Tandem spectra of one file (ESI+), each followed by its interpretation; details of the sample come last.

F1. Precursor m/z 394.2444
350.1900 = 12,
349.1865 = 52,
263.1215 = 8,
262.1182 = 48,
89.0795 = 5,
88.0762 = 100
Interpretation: Losses from the precursor: C2H7N to 349.1865. By mass alone: 88.0762 C4H10NO+. Observed at 2.5 min.

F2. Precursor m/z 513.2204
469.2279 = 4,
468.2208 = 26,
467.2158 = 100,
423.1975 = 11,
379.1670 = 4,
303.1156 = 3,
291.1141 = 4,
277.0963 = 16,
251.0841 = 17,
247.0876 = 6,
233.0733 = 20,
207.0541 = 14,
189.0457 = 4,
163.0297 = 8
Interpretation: Formula candidates: C27H33N2O8+ (score 0.49, explains 93%); C31H33N2O3S+ (score 0.21, explains 93%); C34H29N2O3+ (score 0.10, explains 93%). Losses from the precursor: CH2O2 to 467.2158. Observed at 2.5 min.

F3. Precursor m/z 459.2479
397.2120 = 16 <C23H29N2O4+ (C2H6O2 lost)>,
377.0886 = 15,
374.1292 = 9,
341.1492 = 8 <C19H21N2O4+ (C6H14O2 lost)>,
298.1262 = 10,
297.1229 = 47 <C17H17N2O3+ (C8H18O3 lost)>,
271.0259 = 9,
219.0765 = 10 <C11H11N2O3+>,
193.0607 = 17 <C9H9N2O3+>,
155.0702 = 40,
124.0839 = 9,
123.0806 = 100 <C8H11O+>,
111.0443 = 10 <C6H7O2+>,
89.0611 = 8
Interpretation: Likely formula C25H34N2O6 ([M+H]+, ion C25H35N2O6+). Observed at 5.7 min.

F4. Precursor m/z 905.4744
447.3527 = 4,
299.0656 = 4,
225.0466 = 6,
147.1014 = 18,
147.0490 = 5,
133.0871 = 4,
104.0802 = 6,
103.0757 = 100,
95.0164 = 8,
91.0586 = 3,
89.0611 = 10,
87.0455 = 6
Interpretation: By mass alone: 89.0611 C4H9O2+, 87.0455 C4H7O2+. Observed at 10.8 min.

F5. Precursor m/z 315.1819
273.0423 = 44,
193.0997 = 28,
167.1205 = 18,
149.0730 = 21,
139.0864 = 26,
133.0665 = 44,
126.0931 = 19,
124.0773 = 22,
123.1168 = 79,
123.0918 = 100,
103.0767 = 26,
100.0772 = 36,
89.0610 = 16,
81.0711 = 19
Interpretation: By mass alone: 89.0610 C4H9O2+, 81.0711 C6H9+. Possible markers: 89.0610 (polyethylene glycol unit). Observed at 2.5 min.

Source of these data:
Organism: Homo sapiens
Acquired on: Q Exactive
Preparation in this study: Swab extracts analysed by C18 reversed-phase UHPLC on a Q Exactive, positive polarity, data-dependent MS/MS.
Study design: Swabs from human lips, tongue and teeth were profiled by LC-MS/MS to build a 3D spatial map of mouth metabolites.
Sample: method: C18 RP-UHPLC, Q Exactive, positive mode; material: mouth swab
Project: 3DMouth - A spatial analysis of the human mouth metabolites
